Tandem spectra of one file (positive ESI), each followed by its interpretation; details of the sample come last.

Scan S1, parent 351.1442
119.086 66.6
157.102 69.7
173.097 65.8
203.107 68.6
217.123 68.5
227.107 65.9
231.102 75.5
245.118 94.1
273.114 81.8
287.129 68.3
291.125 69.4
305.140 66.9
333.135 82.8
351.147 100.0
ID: Likely formula C18H22O7 ([M+H]+, ion C18H23O7+). Elutes at 6.3 min.
Peak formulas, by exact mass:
119.086: C9H11+
157.102: C12H13+
173.097: C12H13O+
203.107: C13H15O2+
227.107: C15H15O2+
273.114: C16H17O4+ (loss of C2H6O3)
287.129: C17H19O4+ (loss of CH2O2 + H2O)
291.125: C16H19O5+ (loss of C2H4O2)
305.140: C17H21O5+ (loss of CH2O2)
333.135: C18H21O6+ (loss of H2O)
351.147: C18H23O7+ (precursor)
Structure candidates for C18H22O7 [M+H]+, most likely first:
CC1C(=O)OC2CC34C5CC(C(C)(C)C)C3C(=O)OC4(C(=O)O5)C21O, p=0.15
CC(C)C1OC(=O)C2=C1C(O)C1OC(=O)C3(C)C(O)C4OC4C2(C)C13, p=0.08
other, p=0.77

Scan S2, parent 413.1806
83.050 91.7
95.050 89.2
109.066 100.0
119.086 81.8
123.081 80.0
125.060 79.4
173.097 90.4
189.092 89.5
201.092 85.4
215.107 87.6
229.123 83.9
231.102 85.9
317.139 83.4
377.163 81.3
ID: Likely formula C20H28O9 ([M+H]+, ion C20H29O9+). Elutes at 6.0 min.
Peak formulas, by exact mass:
83.050: C5H7O+
95.050: C6H7O+
109.066: C7H9O+
119.086: C9H11+
125.060: C7H9O2+
173.097: C12H13O+
189.092: C12H13O2+
201.092: C13H13O2+
229.123: C15H17O2+
377.163: C20H25O7+ (loss of 2 H2O)
Structure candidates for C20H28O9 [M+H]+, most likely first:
COC1C2OC(=O)C(C2(O)C(C)C)C2(O)C3OC3C3(CC(C(C)O)C(=O)O3)C12C (in silico), p=0.12
COC1C2OC(=O)C(C2C(C)(C)O)C2(O)C3OC3C3(CC(C(C)O)C(=O)O3)C12C, p=0.07
COC1C(O)C2C(=C3C(O)C(O)C4(CC(C(C)O)C(=O)O4)C31C)C(=O)OC2(C)C, p=0.06
other, p=0.75

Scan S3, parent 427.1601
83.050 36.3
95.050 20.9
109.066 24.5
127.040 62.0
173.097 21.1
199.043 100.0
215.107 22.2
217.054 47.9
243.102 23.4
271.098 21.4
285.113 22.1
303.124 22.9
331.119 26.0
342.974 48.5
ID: Likely formula C20H26O10 ([M+H]+, ion C20H27O10+). Elutes at 5.8 min.
Peak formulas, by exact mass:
83.050: C5H7O+
95.050: C6H7O+
109.066: C7H9O+
127.040: C6H7O3+
173.097: C12H13O+
215.107: C14H15O2+
285.113: C17H17O4+
303.124: C17H19O5+

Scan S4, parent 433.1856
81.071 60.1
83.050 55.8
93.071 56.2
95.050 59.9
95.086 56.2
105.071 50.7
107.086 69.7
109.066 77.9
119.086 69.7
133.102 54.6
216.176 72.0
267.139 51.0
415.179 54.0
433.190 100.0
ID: Likely formula C23H28O8 ([M+H]+, ion C23H29O8+). Elutes at 6.7 min.
Peak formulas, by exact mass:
81.071: C6H9+
83.050: C5H7O+
93.071: C7H9+
95.050: C6H7O+
95.086: C7H11+
105.071: C8H9+
107.086: C8H11+
109.066: C7H9O+
119.086: C9H11+
267.139: C18H19O2+
415.179: C23H27O7+ (loss of H2O)
433.190: C23H29O8+ (precursor)

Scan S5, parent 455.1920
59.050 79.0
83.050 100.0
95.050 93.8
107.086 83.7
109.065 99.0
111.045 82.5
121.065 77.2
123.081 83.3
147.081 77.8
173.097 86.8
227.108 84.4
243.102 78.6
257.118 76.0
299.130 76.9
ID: Likely formula C22H30O10 ([M+H]+, ion C22H31O10+). Elutes at 6.3 min.
Peak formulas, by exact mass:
59.050: C3H7O+
83.050: C5H7O+
95.050: C6H7O+
107.086: C8H11+
109.065: C7H9O+
111.045: C6H7O2+
121.065: C8H9O+
147.081: C10H11O+
173.097: C12H13O+
227.108: C15H15O2+

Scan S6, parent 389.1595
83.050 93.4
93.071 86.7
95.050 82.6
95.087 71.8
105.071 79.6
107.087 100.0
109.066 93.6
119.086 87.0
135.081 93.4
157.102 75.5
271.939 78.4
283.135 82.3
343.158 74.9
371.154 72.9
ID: Likely formula C21H24O7 ([M+H]+, ion C21H25O7+). Elutes at 5.8 min.
Peak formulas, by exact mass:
83.050: C5H7O+
93.071: C7H9+
95.050: C6H7O+
95.087: C7H11+
105.071: C8H9+
107.087: C8H11+
109.066: C7H9O+
119.086: C9H11+
157.102: C12H13+
283.135: C18H19O3+

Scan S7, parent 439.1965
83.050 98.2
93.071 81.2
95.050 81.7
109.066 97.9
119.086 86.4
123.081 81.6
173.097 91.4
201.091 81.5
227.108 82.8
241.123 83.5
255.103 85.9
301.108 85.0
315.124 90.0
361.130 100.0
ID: Best ion formula, uncertain: C22H31O9+. Elutes at 6.3 min.
Peak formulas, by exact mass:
83.050: C5H7O+
93.071: C7H9+
95.050: C6H7O+
109.066: C7H9O+
119.086: C9H11+
173.097: C12H13O+
201.091: C13H13O2+
227.108: C15H15O2+
241.123: C16H17O2+

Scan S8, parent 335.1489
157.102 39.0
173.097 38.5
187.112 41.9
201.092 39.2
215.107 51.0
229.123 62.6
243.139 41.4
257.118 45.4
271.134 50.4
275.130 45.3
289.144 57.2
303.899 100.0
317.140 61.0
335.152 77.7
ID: Ion formula C18H23O6+; adduct and structure open. Elutes at 6.5 min.
Peak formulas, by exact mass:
157.102: C12H13+
173.097: C12H13O+
187.112: C13H15O+
201.092: C13H13O2+
215.107: C14H15O2+
257.118: C16H17O3+ (loss of C2H6O3)
271.134: C17H19O3+ (loss of CH2O2 + H2O)
275.130: C16H19O4+ (loss of C2H4O2)
317.140: C18H21O5+ (loss of H2O)
335.152: C18H23O6+ (precursor)

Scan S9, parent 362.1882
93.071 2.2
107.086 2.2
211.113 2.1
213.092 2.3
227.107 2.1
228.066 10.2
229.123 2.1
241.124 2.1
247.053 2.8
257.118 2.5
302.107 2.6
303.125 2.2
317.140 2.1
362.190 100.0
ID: Likely calcium adduct ion: CaC18H30N2O3+. Elutes at 6.6 min.

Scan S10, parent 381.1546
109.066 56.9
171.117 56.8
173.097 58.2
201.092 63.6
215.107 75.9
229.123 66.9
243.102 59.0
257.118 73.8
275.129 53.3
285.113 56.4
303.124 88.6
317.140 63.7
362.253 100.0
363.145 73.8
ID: Likely formula C19H24O8 ([M+H]+, ion C19H25O8+). Elutes at 6.3 min.
Peak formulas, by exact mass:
109.066: C7H9O+
171.117: C13H15+
173.097: C12H13O+
201.092: C13H13O2+
215.107: C14H15O2+
257.118: C16H17O3+
275.129: C16H19O4+
285.113: C17H17O4+ (loss of C2H8O4)
303.124: C17H19O5+ (loss of C2H6O3)
317.140: C18H21O5+ (loss of CH2O2 + H2O)

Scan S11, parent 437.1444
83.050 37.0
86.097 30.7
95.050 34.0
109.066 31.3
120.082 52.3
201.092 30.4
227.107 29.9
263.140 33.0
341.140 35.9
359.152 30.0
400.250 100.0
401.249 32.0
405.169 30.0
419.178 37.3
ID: Fragments with one fitting formula: 120.082 C8H10N+, 109.066 C7H9O+, 95.050 C6H7O+, 86.097 C5H12N+, 83.050 C5H7O+. Possible markers: 120.082 (phenylalanine immonium), 86.097 (leucine or isoleucine immonium). Elutes at 6.0 min.

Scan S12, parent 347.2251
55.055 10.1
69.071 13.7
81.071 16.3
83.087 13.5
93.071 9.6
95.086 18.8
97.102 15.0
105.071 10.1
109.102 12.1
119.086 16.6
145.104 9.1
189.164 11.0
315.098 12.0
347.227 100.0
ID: Tentative formulas, best first: C18H35O4S+ 0.21. Fragments with one fitting formula: 119.086 C9H11+, 109.102 C8H13+, 105.071 C8H9+, 97.102 C7H13+, 95.086 C7H11+, 93.071 C7H9+, 83.087 C6H11+, 81.071 C6H9+. Elutes at 6.2 min.

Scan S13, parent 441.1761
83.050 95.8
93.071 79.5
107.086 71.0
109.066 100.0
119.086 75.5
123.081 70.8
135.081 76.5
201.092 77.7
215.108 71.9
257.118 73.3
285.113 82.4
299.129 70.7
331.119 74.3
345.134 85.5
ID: Likely formula C21H28O10 ([M+H]+, ion C21H29O10+). Elutes at 6.4 min.
Peak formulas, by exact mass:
83.050: C5H7O+
93.071: C7H9+
107.086: C8H11+
109.066: C7H9O+
119.086: C9H11+
201.092: C13H13O2+
215.108: C14H15O2+

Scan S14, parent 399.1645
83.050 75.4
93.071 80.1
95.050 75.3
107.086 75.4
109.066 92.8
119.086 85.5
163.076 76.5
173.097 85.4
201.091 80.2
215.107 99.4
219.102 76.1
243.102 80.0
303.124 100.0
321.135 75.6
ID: Ion formula C19H27O9+; adduct and structure open. Elutes at 6.2 min.
Peak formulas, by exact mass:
83.050: C5H7O+
93.071: C7H9+
95.050: C6H7O+
107.086: C8H11+
109.066: C7H9O+
119.086: C9H11+
163.076: C10H11O2+
173.097: C12H13O+
201.091: C13H13O2+

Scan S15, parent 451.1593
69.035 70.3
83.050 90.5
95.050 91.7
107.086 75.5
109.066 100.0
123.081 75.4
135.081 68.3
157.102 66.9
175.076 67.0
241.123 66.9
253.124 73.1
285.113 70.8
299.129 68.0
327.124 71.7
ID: Likely formula C22H26O10 ([M+H]+, ion C22H27O10+). Elutes at 6.1 min.
Peak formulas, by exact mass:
69.035: C4H5O+
83.050: C5H7O+
95.050: C6H7O+
107.086: C8H11+
109.066: C7H9O+
157.102: C12H13+
175.076: C11H11O2+
241.123: C16H17O2+
253.124: C17H17O2+
285.113: C17H17O4+
299.129: C18H19O4+

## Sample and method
Source given for the study: environmental samples
Study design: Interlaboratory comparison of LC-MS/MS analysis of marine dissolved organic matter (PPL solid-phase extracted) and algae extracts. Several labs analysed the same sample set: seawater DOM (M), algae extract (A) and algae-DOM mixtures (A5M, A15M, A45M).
Sample: method: laboratory 12; material: algae extract 5% in marine DOM; extract: PPL solid-phase extraction
Dataset: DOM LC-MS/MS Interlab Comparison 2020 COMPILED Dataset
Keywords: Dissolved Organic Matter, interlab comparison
